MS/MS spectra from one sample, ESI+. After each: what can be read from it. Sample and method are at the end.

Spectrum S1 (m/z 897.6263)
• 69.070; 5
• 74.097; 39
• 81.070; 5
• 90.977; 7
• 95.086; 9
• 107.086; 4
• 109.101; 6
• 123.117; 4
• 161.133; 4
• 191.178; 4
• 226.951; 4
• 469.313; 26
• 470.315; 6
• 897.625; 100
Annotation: By mass alone: 161.133 C12H17+, 123.117 C9H15+, 109.101 C8H13+, 107.086 C8H11+, 95.086 C7H11+, 81.070 C6H9+, 74.097 C4H12N+, 69.070 C5H9+. No confident formula. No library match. It comes off at 13.2 min.

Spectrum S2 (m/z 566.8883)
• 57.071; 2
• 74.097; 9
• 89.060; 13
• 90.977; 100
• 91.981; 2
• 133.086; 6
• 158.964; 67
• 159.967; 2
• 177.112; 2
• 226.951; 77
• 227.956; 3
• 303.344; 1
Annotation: Likely inorganic or metal-containing ion. It comes off at 13.2 min.

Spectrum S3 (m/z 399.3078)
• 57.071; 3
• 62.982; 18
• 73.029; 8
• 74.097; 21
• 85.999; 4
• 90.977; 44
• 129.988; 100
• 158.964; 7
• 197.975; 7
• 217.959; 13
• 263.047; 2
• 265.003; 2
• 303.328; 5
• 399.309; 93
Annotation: By mass alone: 74.097 C4H12N+, 73.029 C3H5O2+. No confident formula. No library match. It comes off at 13.2 min.

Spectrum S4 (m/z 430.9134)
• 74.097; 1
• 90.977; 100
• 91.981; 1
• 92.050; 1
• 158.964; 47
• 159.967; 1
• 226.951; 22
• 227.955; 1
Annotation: Reads as salt cluster ion (C6H6O12Na7+). It comes off at 13.2 min.

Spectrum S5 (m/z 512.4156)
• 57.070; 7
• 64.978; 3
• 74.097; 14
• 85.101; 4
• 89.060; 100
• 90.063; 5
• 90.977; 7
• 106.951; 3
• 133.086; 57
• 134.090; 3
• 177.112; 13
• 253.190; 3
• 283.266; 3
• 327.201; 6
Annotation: Tentatively Dodecylheptaglycol, CCCCCCCCCCCCOCCOCCOCCOCCOCCOCCOCCO or a related isomer (C26H54O8, [M+NH4]+). Class: Organooxygen compounds. It comes off at 13.2 min.
Candidates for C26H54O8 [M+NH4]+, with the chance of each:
0.58 Dodecylheptaglycol, CCCCCCCCCCCCOCCOCCOCCOCCOCCOCCOCCO
0.42 none of these
Fragment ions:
m/z 177.112 C8H17O4+
m/z 133.086 C6H13O3+
m/z 89.060 C4H9O2+
m/z 85.101 C6H13+
m/z 57.070 C4H9+

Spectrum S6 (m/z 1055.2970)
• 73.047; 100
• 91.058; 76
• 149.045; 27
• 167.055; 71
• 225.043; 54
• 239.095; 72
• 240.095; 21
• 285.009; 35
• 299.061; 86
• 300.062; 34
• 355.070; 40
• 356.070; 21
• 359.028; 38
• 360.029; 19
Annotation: Likely siloxane background ion. It comes off at 13.2 min.

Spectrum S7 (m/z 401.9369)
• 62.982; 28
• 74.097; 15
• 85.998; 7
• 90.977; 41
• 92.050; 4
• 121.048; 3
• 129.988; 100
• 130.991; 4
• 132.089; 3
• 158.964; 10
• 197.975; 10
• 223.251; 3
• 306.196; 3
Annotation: Likely inorganic or metal-containing ion. It comes off at 13.2 min.

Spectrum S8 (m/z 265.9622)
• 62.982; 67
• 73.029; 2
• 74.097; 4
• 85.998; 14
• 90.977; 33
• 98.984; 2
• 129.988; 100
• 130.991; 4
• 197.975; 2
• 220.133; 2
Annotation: Likely inorganic or metal-containing ion. It comes off at 13.2 min.

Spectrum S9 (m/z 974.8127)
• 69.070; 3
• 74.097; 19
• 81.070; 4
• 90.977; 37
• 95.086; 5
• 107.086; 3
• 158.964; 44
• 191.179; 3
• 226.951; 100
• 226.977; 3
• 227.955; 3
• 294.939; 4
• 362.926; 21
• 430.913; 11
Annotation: Reads as salt cluster ion (C14H10O24F6Na13+). It comes off at 13.2 min.

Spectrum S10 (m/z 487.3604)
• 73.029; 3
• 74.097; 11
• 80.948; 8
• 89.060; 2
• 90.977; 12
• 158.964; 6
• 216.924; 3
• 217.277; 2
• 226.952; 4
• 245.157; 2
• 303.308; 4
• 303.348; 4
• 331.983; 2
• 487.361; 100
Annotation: The ion is C25H52NaO7+. Another ion of the same compound would help confirm this. It comes off at 13.2 min.

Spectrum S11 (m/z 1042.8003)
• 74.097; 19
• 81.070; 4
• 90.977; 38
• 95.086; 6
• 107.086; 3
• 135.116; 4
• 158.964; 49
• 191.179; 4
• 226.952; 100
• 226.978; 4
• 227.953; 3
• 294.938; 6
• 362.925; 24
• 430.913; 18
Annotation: Reads as salt cluster ion (C15H11O26F6Na14+). It comes off at 13.2 min.

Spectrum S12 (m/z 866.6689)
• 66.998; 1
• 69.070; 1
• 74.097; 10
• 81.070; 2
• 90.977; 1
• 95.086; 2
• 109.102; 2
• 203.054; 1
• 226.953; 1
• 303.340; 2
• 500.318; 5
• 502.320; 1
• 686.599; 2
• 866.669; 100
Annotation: Likely the lipid HexCer 42:1;O4 (C48H93NO10, [M+Na]+). This scan alone may not settle the call. It comes off at 13.2 min.
Fragment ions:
m/z 866.669 precursor
m/z 203.054 C6H12NaO6+
m/z 109.102 C8H13+
m/z 95.086 C7H11+
m/z 81.070 C6H9+
m/z 74.097 C4H12N+
m/z 69.070 C5H9+

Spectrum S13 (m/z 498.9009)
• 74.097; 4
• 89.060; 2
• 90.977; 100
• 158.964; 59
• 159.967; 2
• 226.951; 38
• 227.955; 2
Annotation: Reads as salt cluster ion (C7H3O10F6Na6+). It comes off at 13.2 min.

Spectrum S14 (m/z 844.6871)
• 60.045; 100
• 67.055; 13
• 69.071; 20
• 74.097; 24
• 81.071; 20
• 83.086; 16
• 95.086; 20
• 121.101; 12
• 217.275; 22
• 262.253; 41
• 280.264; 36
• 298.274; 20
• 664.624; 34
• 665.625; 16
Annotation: Tentatively the lipid HexCer 42:1;O4 (C48H93NO10, [M+H]+). It comes off at 13.2 min.
Fragment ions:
m/z 280.264 C18H34NO+
m/z 262.253 C18H32N+
m/z 121.101 C9H13+
m/z 95.086 C7H11+
m/z 83.086 C6H11+
m/z 81.071 C6H9+
m/z 74.097 C4H12N+
m/z 69.071 C5H9+
m/z 67.055 C5H7+
m/z 60.045 C2H6NO+

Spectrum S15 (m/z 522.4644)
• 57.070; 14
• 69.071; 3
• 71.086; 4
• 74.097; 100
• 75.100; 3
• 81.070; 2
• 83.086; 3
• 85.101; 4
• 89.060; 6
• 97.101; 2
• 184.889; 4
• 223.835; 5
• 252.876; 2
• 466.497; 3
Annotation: Ranked ion formulas (unconfirmed): C29H65NO4P+ (69% of fragment height). Assuming C29H65NO4P+: assigned ions: 74.097 C4H12N+, 57.070 C4H9+. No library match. It comes off at 13.2 min.

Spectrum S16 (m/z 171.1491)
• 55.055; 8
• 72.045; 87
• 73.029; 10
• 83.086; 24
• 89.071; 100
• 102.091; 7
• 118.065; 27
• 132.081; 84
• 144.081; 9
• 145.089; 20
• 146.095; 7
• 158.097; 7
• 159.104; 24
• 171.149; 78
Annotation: Likely formula C9H18N2O ([M+H]+, ion C9H19N2O+). It comes off at 13.2 min.
Candidates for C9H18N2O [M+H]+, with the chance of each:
0.16 3-Cyclohexyl-1,1-dimethylurea, CN(C)C(=O)NC1CCCCC1
0.84 none of these
Fragment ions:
m/z 171.149 precursor
m/z 102.091 C5H12NO+ (C4H7N lost)
m/z 89.071 C3H9N2O+ (C6H10 lost)
m/z 83.086 C6H11+ (C3H8N2O lost)
m/z 72.045 C3H6NO+ (C6H13N lost)
m/z 55.055 C4H7+

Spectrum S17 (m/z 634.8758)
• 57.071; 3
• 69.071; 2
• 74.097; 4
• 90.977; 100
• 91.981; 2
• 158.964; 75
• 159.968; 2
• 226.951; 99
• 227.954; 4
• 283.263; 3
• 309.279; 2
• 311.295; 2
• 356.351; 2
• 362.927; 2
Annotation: Likely inorganic or metal-containing ion. It comes off at 13.3 min.

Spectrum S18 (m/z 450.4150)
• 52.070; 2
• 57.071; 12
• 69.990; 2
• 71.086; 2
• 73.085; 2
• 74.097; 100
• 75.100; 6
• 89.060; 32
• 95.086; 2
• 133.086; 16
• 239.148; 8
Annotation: Best ion formula, uncertain: C25H56NO5+. It comes off at 13.3 min.
Fragment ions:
m/z 57.071 C4H9+

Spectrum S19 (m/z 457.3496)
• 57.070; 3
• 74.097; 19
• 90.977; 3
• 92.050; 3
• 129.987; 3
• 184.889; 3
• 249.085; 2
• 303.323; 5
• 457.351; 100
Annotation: By mass alone: 92.050 C6H6N+, 74.097 C4H12N+, 57.070 C4H9+. No confident formula. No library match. It comes off at 13.3 min.

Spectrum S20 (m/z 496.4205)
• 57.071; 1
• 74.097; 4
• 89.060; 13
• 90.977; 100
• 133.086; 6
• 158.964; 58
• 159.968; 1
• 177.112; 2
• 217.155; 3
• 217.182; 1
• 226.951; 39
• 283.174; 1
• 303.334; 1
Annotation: Best ion formula, uncertain: C26H58NO7+. Some main peaks are unassigned, so the spectrum may be mixed. It comes off at 13.3 min.

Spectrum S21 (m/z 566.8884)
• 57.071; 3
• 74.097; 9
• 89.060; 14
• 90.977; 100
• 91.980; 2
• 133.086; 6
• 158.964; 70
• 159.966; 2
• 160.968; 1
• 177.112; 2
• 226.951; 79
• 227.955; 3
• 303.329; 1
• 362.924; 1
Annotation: Likely inorganic or metal-containing ion. It comes off at 13.3 min.

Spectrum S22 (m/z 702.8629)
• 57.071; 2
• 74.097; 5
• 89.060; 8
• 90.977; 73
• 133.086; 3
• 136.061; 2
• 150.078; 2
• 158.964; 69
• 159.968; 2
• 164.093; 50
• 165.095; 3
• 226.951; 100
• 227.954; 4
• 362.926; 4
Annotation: By mass alone: 89.060 C4H9O2+, 74.097 C4H12N+. No confident formula. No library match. It comes off at 13.3 min.

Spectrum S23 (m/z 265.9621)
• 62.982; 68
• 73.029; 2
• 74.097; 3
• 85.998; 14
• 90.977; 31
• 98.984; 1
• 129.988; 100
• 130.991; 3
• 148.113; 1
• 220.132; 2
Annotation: Likely inorganic or metal-containing ion. It comes off at 13.3 min.

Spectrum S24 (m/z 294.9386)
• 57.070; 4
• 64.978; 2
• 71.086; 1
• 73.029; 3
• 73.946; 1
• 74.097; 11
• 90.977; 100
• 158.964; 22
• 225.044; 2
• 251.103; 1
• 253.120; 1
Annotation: Likely inorganic or metal-containing ion. It comes off at 13.3 min.

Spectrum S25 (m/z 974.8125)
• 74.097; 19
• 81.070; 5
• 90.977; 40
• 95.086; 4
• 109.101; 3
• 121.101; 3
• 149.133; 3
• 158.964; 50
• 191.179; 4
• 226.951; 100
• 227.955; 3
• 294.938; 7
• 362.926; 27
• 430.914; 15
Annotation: Reads as salt cluster ion (C14H10O24F6Na13+). It comes off at 13.3 min.

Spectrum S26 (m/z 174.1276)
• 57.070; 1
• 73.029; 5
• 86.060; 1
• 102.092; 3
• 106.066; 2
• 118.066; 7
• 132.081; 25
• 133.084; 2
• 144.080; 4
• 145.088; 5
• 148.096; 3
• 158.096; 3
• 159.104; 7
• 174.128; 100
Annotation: [M+H]+ of C12H15N, probably 2,2,4-Trimethyl-1,2-dihydroquinoline, CC1=CC(C)(C)Nc2ccccc21. Class: Quinolines and derivatives. It comes off at 13.3 min.
Candidates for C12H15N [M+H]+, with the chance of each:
0.75 2,2,4-Trimethyl-1,2-dihydroquinoline, CC1=CC(C)(C)Nc2ccccc21
0.25 none of these
Fragment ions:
m/z 174.128 precursor
m/z 159.104 C11H13N+•
m/z 158.096 C11H12N+ (CH4 lost)
m/z 145.088 C10H11N+•
m/z 144.080 C10H10N+ (C2H6 lost)
m/z 132.081 C9H10N+ (C3H6 lost)
m/z 118.066 C8H8N+ (C4H8 lost)
m/z 106.066 C7H8N+ (C5H8 lost)
m/z 57.070 C4H9+

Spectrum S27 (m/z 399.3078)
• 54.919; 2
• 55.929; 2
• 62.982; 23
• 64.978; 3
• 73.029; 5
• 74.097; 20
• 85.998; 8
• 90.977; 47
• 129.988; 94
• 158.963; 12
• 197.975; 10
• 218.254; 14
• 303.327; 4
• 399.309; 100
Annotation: By mass alone: 74.097 C4H12N+, 73.029 C3H5O2+. No confident formula. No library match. It comes off at 13.3 min.

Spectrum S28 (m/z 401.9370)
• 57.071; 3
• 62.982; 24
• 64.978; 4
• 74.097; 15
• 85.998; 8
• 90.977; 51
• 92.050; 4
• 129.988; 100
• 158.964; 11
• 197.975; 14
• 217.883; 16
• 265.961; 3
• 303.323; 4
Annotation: Likely inorganic or metal-containing ion. It comes off at 13.3 min.

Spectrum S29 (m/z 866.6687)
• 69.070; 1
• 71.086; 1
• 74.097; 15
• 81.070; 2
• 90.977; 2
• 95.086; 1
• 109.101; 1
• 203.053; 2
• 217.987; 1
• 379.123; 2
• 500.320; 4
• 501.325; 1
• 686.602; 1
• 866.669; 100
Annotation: Tentatively the lipid HexCer 42:1;O4 (C48H93NO10, [M+Na]+). Another ion of the same compound would help confirm this. It comes off at 13.3 min.
Fragment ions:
m/z 866.669 precursor
m/z 500.320 C24H47NNaO8+
m/z 203.053 C6H12NaO6+
m/z 109.101 C8H13+
m/z 95.086 C7H11+
m/z 81.070 C6H9+
m/z 74.097 C4H12N+
m/z 71.086 C5H11+
m/z 69.070 C5H9+

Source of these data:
Instrument: Q Exactive HF
Sample metadata: run type: blank
Dataset: Tuebingen Forest Soil Meta-Metabolome
Accession: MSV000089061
